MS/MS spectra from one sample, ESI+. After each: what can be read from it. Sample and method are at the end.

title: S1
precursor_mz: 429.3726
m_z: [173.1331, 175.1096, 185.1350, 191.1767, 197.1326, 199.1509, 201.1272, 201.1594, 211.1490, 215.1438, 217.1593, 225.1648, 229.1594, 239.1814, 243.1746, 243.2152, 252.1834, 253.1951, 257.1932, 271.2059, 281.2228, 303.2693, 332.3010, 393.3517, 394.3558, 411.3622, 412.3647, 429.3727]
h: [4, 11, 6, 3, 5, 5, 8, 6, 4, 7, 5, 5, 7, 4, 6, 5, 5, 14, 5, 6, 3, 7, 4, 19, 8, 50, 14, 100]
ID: Ion C29H49O2+, likely [M+H]+ of C29H48O2; structure open. RT 9.4 min.
Annotated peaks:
  m/z 173.1331 C13H17+
  m/z 197.1326 C15H17+
  m/z 201.1272 C14H17O+
  m/z 215.1438 C15H19O+
  m/z 217.1593 C15H21O+
  m/z 229.1594 C16H21O+
  m/z 243.1746 C17H23O+ loss of C12H26O
  m/z 271.2059 C19H27O+ loss of C10H22O
  m/z 303.2693 C21H35O+ loss of C8H14O
  m/z 393.3517 C29H45+ loss of 2 H2O
  m/z 411.3622 C29H47O+ loss of H2O
  m/z 429.3727 C29H49O2+ (precursor)

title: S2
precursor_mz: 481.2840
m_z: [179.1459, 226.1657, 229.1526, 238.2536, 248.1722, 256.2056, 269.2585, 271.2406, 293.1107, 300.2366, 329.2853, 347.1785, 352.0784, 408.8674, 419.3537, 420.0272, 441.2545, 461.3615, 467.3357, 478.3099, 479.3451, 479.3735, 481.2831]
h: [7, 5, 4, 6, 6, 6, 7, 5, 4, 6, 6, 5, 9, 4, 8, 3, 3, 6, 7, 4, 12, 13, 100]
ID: Tentative composition C28H43NaO3P+. Another ion of the same compound would help confirm this. RT 9.4 min.

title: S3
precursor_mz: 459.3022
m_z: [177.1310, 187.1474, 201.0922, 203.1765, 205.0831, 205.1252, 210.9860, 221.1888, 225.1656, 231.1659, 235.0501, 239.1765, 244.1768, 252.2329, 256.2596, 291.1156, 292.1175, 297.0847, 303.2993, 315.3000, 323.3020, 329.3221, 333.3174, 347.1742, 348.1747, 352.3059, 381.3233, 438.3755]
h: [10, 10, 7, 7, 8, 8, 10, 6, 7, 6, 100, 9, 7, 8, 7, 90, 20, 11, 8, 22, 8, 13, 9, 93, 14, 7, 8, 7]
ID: Tentative composition C28H44O3P+. A better scan would help confirm this. RT 9.4 min.

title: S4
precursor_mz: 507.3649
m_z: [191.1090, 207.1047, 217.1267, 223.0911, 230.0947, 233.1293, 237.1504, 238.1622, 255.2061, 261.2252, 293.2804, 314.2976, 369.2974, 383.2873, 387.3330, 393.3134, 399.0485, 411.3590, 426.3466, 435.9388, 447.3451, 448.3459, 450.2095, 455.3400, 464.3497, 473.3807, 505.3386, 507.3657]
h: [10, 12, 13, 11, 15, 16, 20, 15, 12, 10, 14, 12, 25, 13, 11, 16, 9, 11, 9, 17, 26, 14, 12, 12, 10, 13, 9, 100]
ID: Tentative composition C28H52NaO6+. RT 9.6 min.

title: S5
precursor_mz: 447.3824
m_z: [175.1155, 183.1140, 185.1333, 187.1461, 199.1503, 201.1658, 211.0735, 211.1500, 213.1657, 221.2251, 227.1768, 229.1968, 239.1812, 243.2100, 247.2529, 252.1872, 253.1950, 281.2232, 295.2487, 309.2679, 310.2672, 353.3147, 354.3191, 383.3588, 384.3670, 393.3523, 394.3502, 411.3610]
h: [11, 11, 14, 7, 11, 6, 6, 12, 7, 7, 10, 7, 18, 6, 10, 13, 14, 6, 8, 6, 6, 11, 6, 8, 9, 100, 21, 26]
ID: Tentative composition C29H51O3+. A better scan would help confirm this. RT 9.6 min.

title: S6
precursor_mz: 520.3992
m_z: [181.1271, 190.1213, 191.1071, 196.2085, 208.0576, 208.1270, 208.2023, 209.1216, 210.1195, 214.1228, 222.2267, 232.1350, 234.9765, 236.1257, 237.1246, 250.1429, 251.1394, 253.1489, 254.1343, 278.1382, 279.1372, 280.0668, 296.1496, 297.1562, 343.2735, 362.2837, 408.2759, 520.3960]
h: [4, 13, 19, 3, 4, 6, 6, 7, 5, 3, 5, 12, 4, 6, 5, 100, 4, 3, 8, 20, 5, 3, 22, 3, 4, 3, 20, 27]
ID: Tentative composition C31H54NO5+. A better scan would help confirm this. RT 9.6 min.
Annotated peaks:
  m/z 191.1071 C12H15O2+
  m/z 250.1429 C14H20NO3+
  m/z 278.1382 C15H20NO4+
  m/z 279.1372 C19H19O2+
  m/z 296.1496 C15H22NO5+
  m/z 408.2759 C23H38NO5+ loss of C8H16
  m/z 520.3960 C31H54NO5+ (precursor)

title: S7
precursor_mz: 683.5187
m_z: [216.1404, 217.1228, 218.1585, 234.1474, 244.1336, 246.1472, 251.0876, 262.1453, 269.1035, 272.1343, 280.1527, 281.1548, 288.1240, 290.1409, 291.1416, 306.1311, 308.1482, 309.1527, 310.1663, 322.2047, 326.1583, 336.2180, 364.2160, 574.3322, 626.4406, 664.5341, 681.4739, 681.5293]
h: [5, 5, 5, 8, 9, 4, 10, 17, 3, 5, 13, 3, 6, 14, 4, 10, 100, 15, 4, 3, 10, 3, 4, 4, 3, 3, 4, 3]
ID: Tentative composition C38H71N2O8+. Another ion of the same compound would help confirm this. RT 9.7 min.
Annotated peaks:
  m/z 217.1228 C14H17O2+
  m/z 244.1336 C15H18NO2+
  m/z 251.0876 C8H15N2O7+
  m/z 262.1453 C18H18N2+•
  m/z 272.1343 C9H22NO8+
  m/z 280.1527 C15H22NO4+
  m/z 288.1240 C16H18NO4+
  m/z 290.1409 C19H18N2O+•
  m/z 308.1482 C16H22NO5+
  m/z 326.1583 C16H24NO6+

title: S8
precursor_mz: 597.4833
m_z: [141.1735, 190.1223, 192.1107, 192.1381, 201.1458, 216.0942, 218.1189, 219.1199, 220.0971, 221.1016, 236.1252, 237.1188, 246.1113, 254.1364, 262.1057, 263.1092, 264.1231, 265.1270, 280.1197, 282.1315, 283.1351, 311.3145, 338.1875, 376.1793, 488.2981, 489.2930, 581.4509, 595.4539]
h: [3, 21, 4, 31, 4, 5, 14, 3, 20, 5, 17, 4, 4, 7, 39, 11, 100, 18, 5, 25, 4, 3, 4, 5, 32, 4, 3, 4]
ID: Tentative composition C34H65N2O6+. Another ion of the same compound would help confirm this. RT 9.8 min.
Annotated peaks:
  m/z 190.1223 C12H16NO+
  m/z 192.1381 C12H18NO+
  m/z 220.0971 C12H14NO3+
  m/z 264.1231 C14H18NO4+

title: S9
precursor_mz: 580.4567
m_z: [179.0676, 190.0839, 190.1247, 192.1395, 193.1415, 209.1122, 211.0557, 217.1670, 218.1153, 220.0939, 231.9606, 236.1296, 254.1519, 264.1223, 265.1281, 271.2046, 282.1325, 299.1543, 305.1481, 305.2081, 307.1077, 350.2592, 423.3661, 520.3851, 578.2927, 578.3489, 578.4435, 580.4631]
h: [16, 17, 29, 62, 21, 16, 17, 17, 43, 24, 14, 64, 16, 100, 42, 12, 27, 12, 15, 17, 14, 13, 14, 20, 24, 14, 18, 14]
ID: Tentative composition C34H62NO6+. Another ion of the same compound would help confirm this. RT 9.8 min.

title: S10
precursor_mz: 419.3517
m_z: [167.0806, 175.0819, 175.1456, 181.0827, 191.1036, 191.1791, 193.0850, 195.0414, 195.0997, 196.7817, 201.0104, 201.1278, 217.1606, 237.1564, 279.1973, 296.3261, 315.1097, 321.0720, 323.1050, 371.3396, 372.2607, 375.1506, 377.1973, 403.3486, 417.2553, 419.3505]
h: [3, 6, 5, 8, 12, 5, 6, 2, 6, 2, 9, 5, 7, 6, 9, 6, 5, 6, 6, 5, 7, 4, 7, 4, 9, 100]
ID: Tentative composition C27H47O3+. RT 9.9 min.

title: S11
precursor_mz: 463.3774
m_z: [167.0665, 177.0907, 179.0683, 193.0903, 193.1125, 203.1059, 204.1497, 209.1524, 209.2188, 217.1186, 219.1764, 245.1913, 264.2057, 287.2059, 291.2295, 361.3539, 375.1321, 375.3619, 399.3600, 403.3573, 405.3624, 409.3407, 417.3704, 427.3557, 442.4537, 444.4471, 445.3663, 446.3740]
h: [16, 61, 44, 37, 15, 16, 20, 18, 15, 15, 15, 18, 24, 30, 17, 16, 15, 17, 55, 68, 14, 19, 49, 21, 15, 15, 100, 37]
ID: Composition C29H51O4+; not identified further. RT 9.9 min.

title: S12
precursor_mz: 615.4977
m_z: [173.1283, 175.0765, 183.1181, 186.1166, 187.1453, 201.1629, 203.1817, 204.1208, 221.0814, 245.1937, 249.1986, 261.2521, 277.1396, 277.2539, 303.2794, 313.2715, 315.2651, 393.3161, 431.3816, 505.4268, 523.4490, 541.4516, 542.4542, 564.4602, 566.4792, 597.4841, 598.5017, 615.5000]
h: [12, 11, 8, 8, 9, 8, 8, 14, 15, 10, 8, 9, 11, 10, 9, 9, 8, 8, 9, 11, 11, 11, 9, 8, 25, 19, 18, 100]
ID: Composition C39H67O5+; not identified further. A better scan would help confirm this. RT 9.9 min.

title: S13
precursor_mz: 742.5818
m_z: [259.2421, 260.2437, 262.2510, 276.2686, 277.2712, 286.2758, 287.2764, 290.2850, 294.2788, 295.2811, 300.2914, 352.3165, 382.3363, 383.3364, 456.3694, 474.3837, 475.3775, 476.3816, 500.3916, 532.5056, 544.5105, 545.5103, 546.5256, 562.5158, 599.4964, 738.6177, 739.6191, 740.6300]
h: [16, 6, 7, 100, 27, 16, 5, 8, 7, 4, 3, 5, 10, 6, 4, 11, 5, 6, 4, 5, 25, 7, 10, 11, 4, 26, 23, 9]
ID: Tentatively the lipid HexCer 36:2;O3 (C42H79NO9, [M+H]+). A better scan would help confirm this. RT 9.9 min.
Annotated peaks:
  m/z 259.2421 C19H31+
  m/z 276.2686 C19H34N+
  m/z 290.2850 C20H36N+
  m/z 294.2788 C19H36NO+
  m/z 456.3694 C26H50NO5+
  m/z 544.5105 C36H66NO2+ loss of C6H14O7
  m/z 545.5103 C40H65+ loss of C2H15NO9
  m/z 546.5256 C36H68NO2+ loss of C6H12O7

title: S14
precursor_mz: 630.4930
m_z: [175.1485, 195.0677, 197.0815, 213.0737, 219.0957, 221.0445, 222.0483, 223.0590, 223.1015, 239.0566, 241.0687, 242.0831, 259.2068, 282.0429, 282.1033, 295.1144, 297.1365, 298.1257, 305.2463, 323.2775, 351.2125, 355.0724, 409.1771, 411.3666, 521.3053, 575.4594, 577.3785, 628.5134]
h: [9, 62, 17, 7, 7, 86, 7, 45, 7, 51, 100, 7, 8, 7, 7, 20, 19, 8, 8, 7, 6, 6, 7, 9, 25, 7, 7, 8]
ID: Tentative composition C35H68NO8+. A better scan would help confirm this. RT 10.2 min.

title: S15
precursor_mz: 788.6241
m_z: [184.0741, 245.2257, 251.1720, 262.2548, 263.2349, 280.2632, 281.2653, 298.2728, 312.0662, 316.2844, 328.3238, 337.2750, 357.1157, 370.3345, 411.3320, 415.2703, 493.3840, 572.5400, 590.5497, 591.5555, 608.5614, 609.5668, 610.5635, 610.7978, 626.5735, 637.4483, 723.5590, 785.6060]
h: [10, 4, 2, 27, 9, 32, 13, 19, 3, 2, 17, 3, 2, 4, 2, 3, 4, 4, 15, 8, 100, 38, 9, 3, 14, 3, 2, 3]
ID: Tentatively the lipid HexCer 38:1;O4 (C44H85NO10, [M+H]+). RT 10.2 min.
Annotated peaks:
  m/z 280.2632 C18H34NO+
  m/z 298.2728 C18H36NO2+
  m/z 590.5497 C38H72NO3+ loss of C6H14O7
  m/z 608.5614 C38H74NO4+ loss of C6H12O6
  m/z 626.5735 C38H76NO5+ loss of C6H10O5

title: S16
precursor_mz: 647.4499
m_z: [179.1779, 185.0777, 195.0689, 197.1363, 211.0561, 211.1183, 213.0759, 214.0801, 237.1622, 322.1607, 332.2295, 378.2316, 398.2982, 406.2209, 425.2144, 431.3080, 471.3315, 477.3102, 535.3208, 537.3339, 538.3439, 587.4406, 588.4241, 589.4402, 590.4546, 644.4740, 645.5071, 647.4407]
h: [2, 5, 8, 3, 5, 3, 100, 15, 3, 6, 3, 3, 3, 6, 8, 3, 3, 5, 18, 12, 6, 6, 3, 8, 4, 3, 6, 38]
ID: Ion C36H64NaO8+, likely [M+Na]+ of C36H64O8; structure open. A better scan would help confirm this. RT 10.3 min.
Annotated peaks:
  m/z 185.0777 C7H14NaO4+
  m/z 213.0759 C10H13O5+
  m/z 425.2144 C20H34NaO8+

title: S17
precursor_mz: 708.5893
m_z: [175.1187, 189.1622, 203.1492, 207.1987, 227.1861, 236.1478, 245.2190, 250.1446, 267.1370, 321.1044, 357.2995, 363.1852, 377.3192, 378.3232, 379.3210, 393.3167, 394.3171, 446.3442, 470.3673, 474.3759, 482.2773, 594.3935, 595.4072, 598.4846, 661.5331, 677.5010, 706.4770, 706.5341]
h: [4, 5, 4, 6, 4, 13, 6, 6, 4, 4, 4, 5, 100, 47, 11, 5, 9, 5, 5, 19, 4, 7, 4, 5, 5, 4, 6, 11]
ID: Tentative composition C46H78NO4+. A better scan would help confirm this. RT 10.4 min.

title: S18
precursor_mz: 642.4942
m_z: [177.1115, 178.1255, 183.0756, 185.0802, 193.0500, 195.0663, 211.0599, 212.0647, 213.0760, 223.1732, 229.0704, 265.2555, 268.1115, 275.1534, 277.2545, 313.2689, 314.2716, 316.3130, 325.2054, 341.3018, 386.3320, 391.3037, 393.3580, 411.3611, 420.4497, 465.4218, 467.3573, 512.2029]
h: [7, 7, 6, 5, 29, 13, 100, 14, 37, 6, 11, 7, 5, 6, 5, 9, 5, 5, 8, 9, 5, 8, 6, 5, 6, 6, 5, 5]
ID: Ion C36H68NO8+, likely [M+NH4]+ of C36H64O8; structure open. Another ion of the same compound would help confirm this. RT 10.4 min.
Annotated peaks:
  m/z 185.0802 C9H13O4+
  m/z 193.0500 C10H9O4+
  m/z 211.0599 C10H11O5+
  m/z 213.0760 C10H13O5+
  m/z 229.0704 C10H13O6+
  m/z 391.3037 C21H43O6+
  m/z 467.3573 C24H51O8+ loss of C12H17N

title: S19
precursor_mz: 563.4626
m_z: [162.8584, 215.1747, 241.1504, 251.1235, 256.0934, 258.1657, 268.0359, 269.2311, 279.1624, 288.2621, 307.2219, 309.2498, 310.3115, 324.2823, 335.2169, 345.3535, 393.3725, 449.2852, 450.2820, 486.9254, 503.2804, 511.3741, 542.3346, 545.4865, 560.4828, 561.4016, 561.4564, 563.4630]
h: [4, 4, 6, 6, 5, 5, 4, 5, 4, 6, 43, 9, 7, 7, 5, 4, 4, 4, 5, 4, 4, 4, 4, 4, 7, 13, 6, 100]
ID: Tentative composition C33H64NaO5+. Another ion of the same compound would help confirm this. RT 10.5 min.

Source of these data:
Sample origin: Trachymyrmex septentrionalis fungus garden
Mass spectrometer: maXis
Extract: dichloromethane/methanol
Method: C18 reversed phase, ESI, maXis Q-TOF
Material: fungus garden
Data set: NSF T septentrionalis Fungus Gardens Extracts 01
